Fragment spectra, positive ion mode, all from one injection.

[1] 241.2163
- major (above 20% of base peak): 57.0709 [C4H9+] 67.0551 [C5H7+] 69.0707 [C5H9+] 81.0706 [C6H9+] 93.0707 [C7H9+] 95.0863 [C7H11+] 194.9441 217.9603 241.2164 [C15H29O2+ (precursor)]
- moderate (5-20%): 55.0553 [C4H7+] 71.0866 [C5H11+] 79.0552 [C6H7+] 83.0863 [C6H11+] 109.1020 [C8H13+] 121.1019 [C9H13+] 127.0130 128.0164 176.9333 199.9974 205.1962 [C15H25+ loss of 2 H2O] 223.0905 223.2063 [C15H27O+ loss of H2O]
Best ion formula, uncertain: C15H29O2+. Confidence 0.89. tR 2.1 min.

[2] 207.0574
- major (above 20% of base peak): 67.0551 [C5H7+] 116.9667 125.0158 [C7H6Cl+ loss of C5H6O] 138.9951 [C7H4ClO+ loss of C5H8] 139.9826 155.9772 179.0624 [C11H12Cl+ loss of CO] 183.9727 207.0578 [C12H12ClO+ (precursor)]
- moderate (5-20%): 79.0551 [C6H7+] 80.9458 81.0707 [C6H9+] 91.0550 [C7H7+] 95.0500 [C6H7O+] 95.0860 105.0705 [C8H9+] 119.0861 [C9H11+ loss of C3HClO] 132.9615 147.1172 163.0309 [C10H8Cl+ loss of C2H4O] 165.0102 [C9H6ClO+ loss of C3H6] 167.9776
Composition C12H12ClO+; not identified further. A better scan would help confirm this. Confidence 0.93. tR 2.1 min.
Ranked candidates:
- 0.18 2-(2-chlorophenyl)-2-hydroxycyclohexan-1-one, O=C1CCCCC1(O)c1ccccc1Cl as [M+H-H2O]+
- 0.04 2-(4-chlorophenyl)cyclohex-2-en-1-one, O=C1CCCC=C1c1ccc(Cl)cc1 as [M+H]+
- 0.03 2-[(2-chlorophenyl)methylidene]cyclopentan-1-one, O=C1CCCC1=Cc1ccccc1Cl as [M+H]+
- 0.75 something else

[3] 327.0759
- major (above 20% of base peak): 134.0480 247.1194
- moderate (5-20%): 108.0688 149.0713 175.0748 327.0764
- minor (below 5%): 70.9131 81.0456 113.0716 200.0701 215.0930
Neutral losses: SO3 to 247.1194. Tentative formulas, best first: C12H15N4O5S+ 0.66. If right, neutral C12H14N4O5S, [M+H]+. Assuming C12H15N4O5S+: main product ions: 247.1194 C12H15N4O2+, 149.0713 C8H9N2O+. tR 2.1 min.

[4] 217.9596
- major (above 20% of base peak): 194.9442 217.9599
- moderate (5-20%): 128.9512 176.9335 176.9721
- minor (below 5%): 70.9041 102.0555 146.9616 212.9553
Reads as inorganic or metal-containing ion. Confidence 0.80. tR 2.1 min.

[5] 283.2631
- major (above 20% of base peak): 55.0552 [C4H7+] 57.0708 [C4H9+] 69.0707 [C5H9+] 71.0864 [C5H11+] 81.0706 [C6H9+] 83.0861 [C6H11+] 89.0604 95.0862 [C7H11+] 133.0862
- moderate (5-20%): 67.0552 [C5H7+] 85.1019 [C6H13+] 93.0705 [C7H9+] 97.0656 [C6H9O+] 97.1019 [C7H13+] 107.0862 [C8H11+] 109.1018 [C8H13+] 121.1021 [C9H13+] 135.1173 [C10H15+] 177.1128 247.2426 [C18H31+ loss of 2 H2O] 265.2531 [C18H33O+ loss of H2O] 283.2634 [C18H35O2+ (precursor)]
Tentatively the lipid FA 18:1 (C18H34O2, [M+H]+). Confidence 0.51. tR 2.1 min.

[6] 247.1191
- major (above 20% of base peak): 124.0874 [C6H10N3+] 175.0744 [C9H9N3O+•] 247.1189 [C12H15N4O2+ (precursor)]
- moderate (5-20%): 57.0709 [C4H9+] 67.0552 [C5H7+] 81.0708 [C6H9+] 107.0862 [C8H11+] 108.0689 [C6H8N2+•] 134.0481 [C7H6N2O+•] 135.1176 [C10H15+]
- minor (below 5%): 55.0553 [C4H7+] 72.0456 [C3H6NO+] 91.0547 [C7H7+] 93.0704 [C7H9+] 95.0863 [C7H11+] 109.1019 [C8H13+] 121.1017 [C9H13+] 134.0723 [C7H8N3+] 149.1340 181.1413 201.1655 214.8124
[M+H]+ of C12H14N4O2; best candidate, uncertain: 4-N-(2,6-dimethoxypyrimidin-4-yl)benzene-1,4-diamine, COc1cc(Nc2ccc(N)cc2)nc(OC)n1. A better scan would help confirm this. Confidence 0.51. tR 2.1 min.
Ranked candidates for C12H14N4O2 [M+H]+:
- 0.51 4-N-(2,6-dimethoxypyrimidin-4-yl)benzene-1,4-diamine, COc1cc(Nc2ccc(N)cc2)nc(OC)n1
- 0.49 something else

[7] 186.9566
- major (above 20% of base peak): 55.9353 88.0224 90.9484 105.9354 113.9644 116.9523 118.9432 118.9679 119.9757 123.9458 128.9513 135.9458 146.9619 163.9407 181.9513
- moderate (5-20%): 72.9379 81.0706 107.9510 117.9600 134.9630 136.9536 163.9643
Reads as inorganic or metal-containing ion. Confidence 0.80. tR 2.1 min.

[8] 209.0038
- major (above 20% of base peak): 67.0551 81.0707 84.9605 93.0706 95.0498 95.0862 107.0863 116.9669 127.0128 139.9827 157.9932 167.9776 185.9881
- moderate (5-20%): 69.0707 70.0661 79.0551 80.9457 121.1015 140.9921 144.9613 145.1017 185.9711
Reads as calcium adduct ion (CaC9H10OCl+). Confidence 0.58. tR 2.1 min.

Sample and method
Instrument: Q Exactive Plus
Run details: run type: blank; method: C8 reverse phase, positive polarity, ddMS2, Q Exactive Plus
Dataset: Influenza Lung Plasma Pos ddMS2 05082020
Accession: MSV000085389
